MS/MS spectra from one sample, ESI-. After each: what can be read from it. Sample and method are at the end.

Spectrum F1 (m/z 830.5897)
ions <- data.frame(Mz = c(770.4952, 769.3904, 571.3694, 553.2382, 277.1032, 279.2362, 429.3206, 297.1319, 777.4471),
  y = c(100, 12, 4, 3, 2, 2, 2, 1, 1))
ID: Ion formula probably C45H85NO10P-. Some main peaks are unassigned, so the spectrum may be mixed. tR 5262 s. Energy setting: 35.

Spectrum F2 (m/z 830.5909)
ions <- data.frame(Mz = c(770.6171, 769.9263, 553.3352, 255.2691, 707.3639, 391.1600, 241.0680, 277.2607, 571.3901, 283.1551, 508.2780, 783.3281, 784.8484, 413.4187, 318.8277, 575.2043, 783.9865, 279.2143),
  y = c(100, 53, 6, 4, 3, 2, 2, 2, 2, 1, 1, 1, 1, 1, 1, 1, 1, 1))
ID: Ion formula probably C45H85NO10P-. tR 5324 s. Energy setting: 35.

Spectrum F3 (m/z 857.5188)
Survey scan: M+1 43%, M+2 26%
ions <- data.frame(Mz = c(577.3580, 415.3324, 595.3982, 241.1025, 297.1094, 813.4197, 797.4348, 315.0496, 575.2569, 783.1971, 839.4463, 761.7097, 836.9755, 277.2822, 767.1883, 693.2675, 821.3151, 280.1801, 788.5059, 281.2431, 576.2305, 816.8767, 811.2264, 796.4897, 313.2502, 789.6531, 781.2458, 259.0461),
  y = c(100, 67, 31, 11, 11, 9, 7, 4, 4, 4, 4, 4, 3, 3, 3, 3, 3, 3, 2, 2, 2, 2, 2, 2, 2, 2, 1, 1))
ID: Ion formula probably C45H78O13P-. tR 5338 s. Energy setting: 35.

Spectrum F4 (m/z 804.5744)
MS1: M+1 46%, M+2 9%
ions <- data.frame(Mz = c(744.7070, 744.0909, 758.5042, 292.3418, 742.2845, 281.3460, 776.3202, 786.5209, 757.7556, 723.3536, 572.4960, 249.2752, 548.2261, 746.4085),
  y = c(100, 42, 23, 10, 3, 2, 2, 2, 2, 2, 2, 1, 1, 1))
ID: Ion formula probably C43H83NO10P-. Some main peaks are unassigned, so the spectrum may be mixed. tR 5342 s. Energy setting: 35.

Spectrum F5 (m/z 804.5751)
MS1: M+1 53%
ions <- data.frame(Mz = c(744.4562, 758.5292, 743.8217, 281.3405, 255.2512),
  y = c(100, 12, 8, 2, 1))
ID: Ion formula probably C43H83NO10P-. A better scan would help confirm this. Some main peaks are unassigned, so the spectrum may be mixed. tR 5379 s. Energy setting: 35.

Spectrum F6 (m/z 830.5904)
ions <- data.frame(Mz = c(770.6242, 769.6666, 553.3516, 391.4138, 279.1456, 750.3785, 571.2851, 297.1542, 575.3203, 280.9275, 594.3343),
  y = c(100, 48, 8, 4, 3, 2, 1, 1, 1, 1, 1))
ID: Ion formula probably C45H85NO10P-. Some main peaks are unassigned, so the spectrum may be mixed. tR 5389 s. Energy setting: 35.

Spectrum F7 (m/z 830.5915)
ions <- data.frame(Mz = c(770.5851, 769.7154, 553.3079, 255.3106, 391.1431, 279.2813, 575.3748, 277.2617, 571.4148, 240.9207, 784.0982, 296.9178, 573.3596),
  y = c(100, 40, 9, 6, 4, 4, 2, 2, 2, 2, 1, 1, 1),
  assignment = c("C44H83O8P-•", NA, NA, NA, NA, NA, NA, NA, NA, NA, NA, NA, NA))
ID: Likely the lipid PC 36:2 (C44H84NO8P, [M+HCOO]-). tR 5424 s. Energy setting: 35.

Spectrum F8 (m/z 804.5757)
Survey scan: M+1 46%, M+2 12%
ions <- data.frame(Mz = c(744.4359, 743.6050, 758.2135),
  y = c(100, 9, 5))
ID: Ion formula probably C43H83NO10P-. Some main peaks are unassigned, so the spectrum may be mixed. tR 5445 s. Energy setting: 35.

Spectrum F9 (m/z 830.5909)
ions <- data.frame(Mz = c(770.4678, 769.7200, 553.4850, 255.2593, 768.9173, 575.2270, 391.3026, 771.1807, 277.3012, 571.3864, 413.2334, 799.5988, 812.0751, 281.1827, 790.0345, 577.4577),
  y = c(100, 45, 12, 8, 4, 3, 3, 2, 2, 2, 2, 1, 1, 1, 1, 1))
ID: Ion formula probably C45H85NO10P-. Some main peaks are unassigned, so the spectrum may be mixed. tR 5466 s. Energy setting: 35.

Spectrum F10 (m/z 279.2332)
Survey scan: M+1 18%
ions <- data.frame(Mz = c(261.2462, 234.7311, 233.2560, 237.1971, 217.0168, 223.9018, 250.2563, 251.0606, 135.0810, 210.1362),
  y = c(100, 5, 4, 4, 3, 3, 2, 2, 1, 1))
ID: Ion formula probably C18H31O2-. Some main peaks are unassigned, so the spectrum may be mixed. tR 5471 s. Energy setting: 35.

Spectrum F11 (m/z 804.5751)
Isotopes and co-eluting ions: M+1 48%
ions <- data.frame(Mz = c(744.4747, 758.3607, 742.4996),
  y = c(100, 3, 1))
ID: Ion formula C43H83NO10P-; adduct and structure open. Some main peaks are unassigned, so the spectrum may be mixed. tR 5473 s. Energy setting: 35.

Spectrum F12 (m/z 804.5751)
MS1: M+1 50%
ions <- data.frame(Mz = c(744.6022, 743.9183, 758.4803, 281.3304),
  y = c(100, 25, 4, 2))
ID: Ion formula C43H83NO10P-; adduct and structure open. tR 5510 s. Energy setting: 35.

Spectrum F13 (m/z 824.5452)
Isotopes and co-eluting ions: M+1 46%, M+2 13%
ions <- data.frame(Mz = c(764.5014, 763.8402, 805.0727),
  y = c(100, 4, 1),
  assignment = c("C43H73O9P-•", NA, NA))
ID: A weak lead: PC 36:5, C44H78NO8P, [M+HCOO]-. tR 5537 s. Energy setting: 35.

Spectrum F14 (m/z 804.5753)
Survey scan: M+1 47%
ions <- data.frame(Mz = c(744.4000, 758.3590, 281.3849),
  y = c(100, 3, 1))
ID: Ion formula probably C43H83NO10P-. Some main peaks are unassigned, so the spectrum may be mixed. tR 5540 s. Energy setting: 35.

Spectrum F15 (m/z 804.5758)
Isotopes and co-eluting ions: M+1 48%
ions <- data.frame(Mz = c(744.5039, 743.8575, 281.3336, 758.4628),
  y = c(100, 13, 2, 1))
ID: Ion formula probably C43H83NO10P-. Some main peaks are unassigned, so the spectrum may be mixed. tR 5602 s. Energy setting: 35.

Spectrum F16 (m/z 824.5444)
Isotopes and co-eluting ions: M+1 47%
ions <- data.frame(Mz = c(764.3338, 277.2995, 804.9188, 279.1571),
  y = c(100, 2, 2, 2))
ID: Ion formula probably C45H79NO10P-. Some main peaks are unassigned, so the spectrum may be mixed. tR 5607 s. Energy setting: 35.

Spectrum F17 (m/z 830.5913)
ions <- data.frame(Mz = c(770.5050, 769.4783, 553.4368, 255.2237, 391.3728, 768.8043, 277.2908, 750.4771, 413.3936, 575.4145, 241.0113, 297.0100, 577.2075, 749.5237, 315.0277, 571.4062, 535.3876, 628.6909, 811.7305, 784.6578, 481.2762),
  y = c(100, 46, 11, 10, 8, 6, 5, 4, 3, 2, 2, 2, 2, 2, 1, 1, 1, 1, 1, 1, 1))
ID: Ion formula probably C45H85NO10P-. tR 5617 s. Energy setting: 35.

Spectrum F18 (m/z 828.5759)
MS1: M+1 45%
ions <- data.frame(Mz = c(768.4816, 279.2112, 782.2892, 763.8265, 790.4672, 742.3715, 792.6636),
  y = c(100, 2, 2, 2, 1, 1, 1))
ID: Ion formula probably C45H83NO10P-. Some main peaks are unassigned, so the spectrum may be mixed. tR 5628 s. Energy setting: 35.

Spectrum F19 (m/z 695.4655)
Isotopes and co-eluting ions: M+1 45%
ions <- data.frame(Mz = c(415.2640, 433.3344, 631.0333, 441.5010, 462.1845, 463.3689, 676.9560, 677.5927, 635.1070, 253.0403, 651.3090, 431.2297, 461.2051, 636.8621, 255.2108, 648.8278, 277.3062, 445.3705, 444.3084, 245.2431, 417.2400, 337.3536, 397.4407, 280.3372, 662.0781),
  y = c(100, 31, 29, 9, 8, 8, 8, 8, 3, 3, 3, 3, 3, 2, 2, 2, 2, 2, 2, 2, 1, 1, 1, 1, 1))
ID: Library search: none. Tentative formulas, best first: C41H63N2O7- (49% of fragment height). tR 5632 s. Energy setting: 35.

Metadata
Listed for the study as a whole: Petroselinum crispum, blank sample
Instrument: LTQ-FT (Thermo Fisher Scientific)
Sample: cultivar: Paramount; organism: Petroselinum crispum; tissue: shoot; treatment: greenhouse grown, 34S labeled
Project: LC-MS analysis of parsley
Accession: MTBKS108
